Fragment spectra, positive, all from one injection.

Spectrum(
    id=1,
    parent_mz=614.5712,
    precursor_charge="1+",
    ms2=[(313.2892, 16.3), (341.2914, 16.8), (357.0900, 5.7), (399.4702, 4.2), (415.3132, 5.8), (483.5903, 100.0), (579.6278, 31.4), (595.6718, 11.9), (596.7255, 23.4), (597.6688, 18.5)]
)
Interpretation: Best ion formula, uncertain: C37H76NO5+. tR 63.8 min.

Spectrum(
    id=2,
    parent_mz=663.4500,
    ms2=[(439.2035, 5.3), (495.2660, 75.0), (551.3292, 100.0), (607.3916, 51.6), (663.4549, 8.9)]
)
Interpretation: Likely Tris(2,4-di-tert-butylphenyl)phosphate, CC(C)(C)c1ccc(OP(=O)(Oc2ccc(C(C)(C)C)cc2C(C)(C)C)Oc2ccc(C(C)(C)C)cc2C(C)(C)C)c(C(C)(C)C)c1 (C42H63O4P, [M+H]+). Class: Organic phosphoric acids and derivatives. (p = 0.80). tR 63.8 min.
Possible structures for C42H63O4P [M+H]+ (probability): Tris(2,4-di-tert-butylphenyl)phosphate, CC(C)(C)c1ccc(OP(=O)(Oc2ccc(C(C)(C)C)cc2C(C)(C)C)Oc2ccc(C(C)(C)C)cc2C(C)(C)C)c(C(C)(C)C)c1 0.80 | tris(3,5-ditert-butylphenyl) phosphate, CC(C)(C)c1cc(OP(=O)(Oc2cc(C(C)(C)C)cc(C(C)(C)C)c2)Oc2cc(C(C)(C)C)cc(C(C)(C)C)c2)cc(C(C)(C)C)c1 0.04 | not listed 0.16

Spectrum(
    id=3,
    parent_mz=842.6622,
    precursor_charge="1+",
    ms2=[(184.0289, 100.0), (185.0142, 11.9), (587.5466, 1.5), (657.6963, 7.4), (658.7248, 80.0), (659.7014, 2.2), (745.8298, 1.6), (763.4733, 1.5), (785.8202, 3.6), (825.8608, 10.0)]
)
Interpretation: Best ion formula, uncertain: C48H93NO8P+. (p = 0.51). tR 63.9 min.

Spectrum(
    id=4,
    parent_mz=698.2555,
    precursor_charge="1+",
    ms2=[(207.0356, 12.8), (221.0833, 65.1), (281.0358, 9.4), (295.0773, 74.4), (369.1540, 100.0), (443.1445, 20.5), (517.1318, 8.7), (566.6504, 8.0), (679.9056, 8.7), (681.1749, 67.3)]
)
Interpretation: Reads as siloxane background ion. A better scan would help confirm this. (p = 0.93). tR 63.9 min.

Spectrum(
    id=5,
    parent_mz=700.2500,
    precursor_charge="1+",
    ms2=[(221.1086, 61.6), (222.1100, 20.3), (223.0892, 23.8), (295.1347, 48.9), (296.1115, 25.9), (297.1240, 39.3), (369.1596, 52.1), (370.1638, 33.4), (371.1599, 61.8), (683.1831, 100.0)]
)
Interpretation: Reads as siloxane background ion. A better scan would help confirm this. (p = 0.93). tR 63.9 min.

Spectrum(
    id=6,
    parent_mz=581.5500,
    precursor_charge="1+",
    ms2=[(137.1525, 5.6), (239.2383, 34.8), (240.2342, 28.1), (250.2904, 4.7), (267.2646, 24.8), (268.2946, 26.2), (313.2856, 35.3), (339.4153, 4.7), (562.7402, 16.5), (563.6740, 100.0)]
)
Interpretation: Best ion formula, uncertain: C37H73O4+. tR 64.0 min.

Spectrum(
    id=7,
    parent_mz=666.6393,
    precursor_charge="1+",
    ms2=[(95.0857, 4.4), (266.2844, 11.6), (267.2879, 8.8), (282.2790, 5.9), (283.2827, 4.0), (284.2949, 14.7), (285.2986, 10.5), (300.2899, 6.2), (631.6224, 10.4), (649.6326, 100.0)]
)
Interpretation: Peaks explained: 300.2899 C18H38NO2+, 284.2949 C18H38NO+, 282.2790 C18H36NO+, 266.2844 C18H36N+, 95.0857 C7H11+. Ion formula C42H84NO4+; adduct and structure open. tR 64.0 min.

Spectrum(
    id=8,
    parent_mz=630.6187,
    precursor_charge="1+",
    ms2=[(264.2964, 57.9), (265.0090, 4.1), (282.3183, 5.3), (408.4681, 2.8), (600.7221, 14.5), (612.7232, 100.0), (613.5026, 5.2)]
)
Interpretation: Ion formula C42H80NO2+; adduct and structure open. A better scan would help confirm this. Some main peaks are unassigned, so the spectrum may be mixed. tR 64.1 min.

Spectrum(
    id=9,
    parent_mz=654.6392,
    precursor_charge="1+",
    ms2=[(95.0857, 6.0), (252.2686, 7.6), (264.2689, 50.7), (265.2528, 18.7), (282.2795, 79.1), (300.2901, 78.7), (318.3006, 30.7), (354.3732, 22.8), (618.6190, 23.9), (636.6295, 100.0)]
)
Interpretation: Probably Cer 41:0;O3, C41H83NO4, as [M+H]+. (p = 0.78). tR 64.1 min.

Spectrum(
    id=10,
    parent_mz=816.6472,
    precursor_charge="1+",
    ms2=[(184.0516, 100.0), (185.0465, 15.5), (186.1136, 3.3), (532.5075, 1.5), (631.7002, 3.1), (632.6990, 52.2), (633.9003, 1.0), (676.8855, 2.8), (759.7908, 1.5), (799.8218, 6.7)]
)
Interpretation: Best ion formula, uncertain: C46H91NO8P+. A better scan would help confirm this. (p = 0.66). tR 64.2 min.

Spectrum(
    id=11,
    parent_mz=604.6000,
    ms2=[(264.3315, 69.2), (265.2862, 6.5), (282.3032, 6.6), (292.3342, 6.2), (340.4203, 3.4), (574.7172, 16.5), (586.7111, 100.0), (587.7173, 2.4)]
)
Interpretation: Ion formula C40H78NO2+; adduct and structure open. A better scan would help confirm this. Some main peaks are unassigned, so the spectrum may be mixed. tR 64.2 min.

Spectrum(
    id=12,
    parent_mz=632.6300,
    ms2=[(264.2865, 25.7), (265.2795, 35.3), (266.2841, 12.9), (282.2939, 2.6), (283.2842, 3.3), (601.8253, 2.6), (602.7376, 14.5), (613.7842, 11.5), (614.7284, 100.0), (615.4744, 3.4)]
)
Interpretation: Ion formula C42H82NO2+; adduct and structure open. A better scan would help confirm this. Some main peaks are unassigned, so the spectrum may be mixed. tR 64.2 min.

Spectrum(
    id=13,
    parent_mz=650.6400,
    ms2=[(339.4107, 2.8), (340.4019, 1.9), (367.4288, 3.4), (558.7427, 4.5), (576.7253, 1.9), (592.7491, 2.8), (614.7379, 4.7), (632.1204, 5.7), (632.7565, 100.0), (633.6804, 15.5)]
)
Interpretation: Reads as inorganic or metal-containing ion. (p = 0.65). tR 64.2 min.

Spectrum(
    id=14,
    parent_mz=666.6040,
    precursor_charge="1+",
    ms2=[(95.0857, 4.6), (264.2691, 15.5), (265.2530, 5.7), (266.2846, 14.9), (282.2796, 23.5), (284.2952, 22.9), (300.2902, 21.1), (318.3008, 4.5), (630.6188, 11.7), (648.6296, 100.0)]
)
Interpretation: Fragments: 300.2902 C18H38NO2+, 284.2952 C18H38NO+, 282.2796 C18H36NO+. Best ion formula, uncertain: C41H80NO5+. tR 64.2 min.

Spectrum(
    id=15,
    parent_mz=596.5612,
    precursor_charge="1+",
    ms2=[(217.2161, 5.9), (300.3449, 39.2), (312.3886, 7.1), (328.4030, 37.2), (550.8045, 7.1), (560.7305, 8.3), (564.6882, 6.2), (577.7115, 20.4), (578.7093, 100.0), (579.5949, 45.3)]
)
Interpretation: Best ion formula, uncertain: C37H74NO4+. tR 64.2 min.

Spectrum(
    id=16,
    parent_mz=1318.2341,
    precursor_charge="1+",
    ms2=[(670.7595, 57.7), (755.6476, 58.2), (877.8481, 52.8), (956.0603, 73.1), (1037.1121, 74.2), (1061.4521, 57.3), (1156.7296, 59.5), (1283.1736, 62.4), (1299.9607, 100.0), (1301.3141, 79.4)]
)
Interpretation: Best ion formula, uncertain: C84H162N2NaO6+. This ion alone may not settle the call. Some main peaks are unassigned, so the spectrum may be mixed. tR 64.3 min.

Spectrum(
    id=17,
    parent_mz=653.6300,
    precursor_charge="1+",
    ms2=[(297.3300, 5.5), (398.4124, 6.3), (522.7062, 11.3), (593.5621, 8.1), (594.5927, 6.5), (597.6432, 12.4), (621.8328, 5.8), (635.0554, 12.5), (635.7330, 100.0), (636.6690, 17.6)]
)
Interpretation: Reads as inorganic or metal-containing ion. (p = 0.65). tR 64.3 min.

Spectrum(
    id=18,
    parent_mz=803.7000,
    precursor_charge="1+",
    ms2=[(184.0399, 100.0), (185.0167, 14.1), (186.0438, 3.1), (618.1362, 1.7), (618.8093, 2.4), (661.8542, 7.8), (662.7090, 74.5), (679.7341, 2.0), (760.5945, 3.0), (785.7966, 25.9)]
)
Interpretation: Best ion formula, uncertain: C46H96N2O6P+. A better scan would help confirm this. tR 64.5 min.

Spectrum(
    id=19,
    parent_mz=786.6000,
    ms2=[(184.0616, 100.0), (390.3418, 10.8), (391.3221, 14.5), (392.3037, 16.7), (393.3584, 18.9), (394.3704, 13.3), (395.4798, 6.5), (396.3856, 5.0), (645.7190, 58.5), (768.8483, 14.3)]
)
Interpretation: Best ion formula, uncertain: C44H85NO8P+. Class: Glycerophospholipids. (p = 0.85). tR 64.5 min.

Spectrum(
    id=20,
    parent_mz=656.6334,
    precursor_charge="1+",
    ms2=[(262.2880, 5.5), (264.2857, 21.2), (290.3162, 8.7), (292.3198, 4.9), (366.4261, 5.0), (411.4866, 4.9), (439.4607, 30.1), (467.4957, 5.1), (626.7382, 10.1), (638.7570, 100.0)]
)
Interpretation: Best ion formula, uncertain: C44H82NO2+. A better scan would help confirm this. Some main peaks are unassigned, so the spectrum may be mixed. tR 64.7 min.

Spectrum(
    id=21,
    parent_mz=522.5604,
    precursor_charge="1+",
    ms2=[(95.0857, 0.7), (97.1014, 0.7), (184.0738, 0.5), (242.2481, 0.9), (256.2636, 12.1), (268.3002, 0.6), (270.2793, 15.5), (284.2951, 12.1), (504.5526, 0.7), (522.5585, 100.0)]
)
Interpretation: [M+H]+ of C35H71NO; a weak lead is N-heptadecyloctadecanamide, CCCCCCCCCCCCCCCCCNC(=O)CCCCCCCCCCCCCCCCC or something close to it. (p = 0.51). tR 64.7 min.
Possible structures for C35H71NO [M+H]+ (probability): N-heptadecyloctadecanamide, CCCCCCCCCCCCCCCCCNC(=O)CCCCCCCCCCCCCCCCC 0.23 | CCCCCCCCCCCCCCCCCCCNC(=O)CCCCCCCCCCCCCCC (in silico) 0.13 | N-octadecylheptadecanamide, CCCCCCCCCCCCCCCCCCNC(=O)CCCCCCCCCCCCCCCC 0.03 | not listed 0.61

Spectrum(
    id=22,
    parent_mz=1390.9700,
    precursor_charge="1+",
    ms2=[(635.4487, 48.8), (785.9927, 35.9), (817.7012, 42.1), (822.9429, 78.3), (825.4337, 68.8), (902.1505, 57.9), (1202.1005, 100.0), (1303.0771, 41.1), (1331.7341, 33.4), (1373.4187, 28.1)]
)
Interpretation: Best ion formula, uncertain: C75H142NO17P2+. This ion alone may not settle the call. tR 64.8 min.

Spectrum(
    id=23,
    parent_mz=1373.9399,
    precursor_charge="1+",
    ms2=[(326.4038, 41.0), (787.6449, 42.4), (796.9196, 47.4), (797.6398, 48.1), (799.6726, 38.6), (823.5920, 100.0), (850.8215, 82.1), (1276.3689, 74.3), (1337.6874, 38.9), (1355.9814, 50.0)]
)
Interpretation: Best ion formula, uncertain: C75H139O17P2+. This ion alone may not settle the call. Some main peaks are unassigned, so the spectrum may be mixed. tR 64.8 min.

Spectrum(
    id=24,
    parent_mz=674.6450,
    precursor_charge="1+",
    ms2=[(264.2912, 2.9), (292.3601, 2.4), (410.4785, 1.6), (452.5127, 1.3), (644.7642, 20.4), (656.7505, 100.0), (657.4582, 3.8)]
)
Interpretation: Ion formula C44H84NO3+; adduct and structure open. A better scan would help confirm this. Some main peaks are unassigned, so the spectrum may be mixed. tR 64.8 min.

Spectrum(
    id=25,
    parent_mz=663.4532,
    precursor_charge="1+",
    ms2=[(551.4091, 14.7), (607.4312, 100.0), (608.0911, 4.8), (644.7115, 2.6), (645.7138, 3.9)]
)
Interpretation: Likely Tris(2,4-di-tert-butylphenyl)phosphate, CC(C)(C)c1ccc(OP(=O)(Oc2ccc(C(C)(C)C)cc2C(C)(C)C)Oc2ccc(C(C)(C)C)cc2C(C)(C)C)c(C(C)(C)C)c1 (C42H63O4P, [M+H]+). A better scan would help confirm this. (p = 0.74). tR 64.9 min.
Possible structures for C42H63O4P [M+H]+ (probability): Tris(2,4-di-tert-butylphenyl)phosphate, CC(C)(C)c1ccc(OP(=O)(Oc2ccc(C(C)(C)C)cc2C(C)(C)C)Oc2ccc(C(C)(C)C)cc2C(C)(C)C)c(C(C)(C)C)c1 0.74 | tris(3,5-ditert-butylphenyl) phosphate, CC(C)(C)c1cc(OP(=O)(Oc2cc(C(C)(C)C)cc(C(C)(C)C)c2)Oc2cc(C(C)(C)C)cc(C(C)(C)C)c2)cc(C(C)(C)C)c1 0.04 | not listed 0.22

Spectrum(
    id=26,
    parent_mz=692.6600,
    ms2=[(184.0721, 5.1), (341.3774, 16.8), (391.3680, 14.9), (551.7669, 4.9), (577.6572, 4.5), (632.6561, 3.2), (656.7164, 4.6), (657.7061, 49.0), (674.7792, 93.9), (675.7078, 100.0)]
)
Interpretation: Reads as inorganic or metal-containing ion. (p = 0.65). tR 64.9 min.

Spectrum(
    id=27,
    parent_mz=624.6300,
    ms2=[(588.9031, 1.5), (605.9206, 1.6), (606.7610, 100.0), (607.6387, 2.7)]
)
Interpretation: Ion formula C40H82NO3+; adduct and structure open. A better scan would help confirm this. Some main peaks are unassigned, so the spectrum may be mixed. tR 64.9 min.

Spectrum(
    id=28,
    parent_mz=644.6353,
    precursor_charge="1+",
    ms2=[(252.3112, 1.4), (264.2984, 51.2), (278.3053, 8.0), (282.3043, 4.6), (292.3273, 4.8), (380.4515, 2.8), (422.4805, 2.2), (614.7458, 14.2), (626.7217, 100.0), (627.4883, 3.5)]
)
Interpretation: Ion formula C43H82NO2+; adduct and structure open. A better scan would help confirm this. Some main peaks are unassigned, so the spectrum may be mixed. tR 64.9 min.

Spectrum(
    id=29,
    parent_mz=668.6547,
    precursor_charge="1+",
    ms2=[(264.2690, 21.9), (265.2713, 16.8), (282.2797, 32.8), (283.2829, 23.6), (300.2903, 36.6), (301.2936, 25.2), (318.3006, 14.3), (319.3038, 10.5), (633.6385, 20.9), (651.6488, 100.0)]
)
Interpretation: Fragment formulas: 318.3006 C18H40NO3+, 300.2903 C18H38NO2+, 282.2797 C18H36NO+, 264.2690 C18H34N+. Ion formula C42H86NO4+; adduct and structure open. tR 65.0 min.

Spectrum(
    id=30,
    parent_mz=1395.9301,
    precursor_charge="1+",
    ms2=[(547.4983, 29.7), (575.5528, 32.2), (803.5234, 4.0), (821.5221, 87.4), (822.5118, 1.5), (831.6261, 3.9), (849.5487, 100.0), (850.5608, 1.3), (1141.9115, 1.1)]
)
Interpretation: Best ion formula, uncertain: C75H138NaO17P2+. A better scan would help confirm this. Some main peaks are unassigned, so the spectrum may be mixed. tR 65.0 min.

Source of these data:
Organism: Homo sapiens
MS platform: LTQ Orbitrap Velos
Preparation in this study: MPLEx chloroform/methanol extraction of cells; lipid (organic) phase dried and analysed by reversed-phase LC-MS/MS on LTQ Orbitrap Velos, positive mode, HSS T3 column.
Treatment: icMERS-CoV infection
Method: lipidomics, positive mode, LC-MS/MS, LTQ Orbitrap Velos
Extract: MPLEx chloroform/methanol, lipid phase
Material: primary human airway epithelial cells
Time: 36 h
Dataset: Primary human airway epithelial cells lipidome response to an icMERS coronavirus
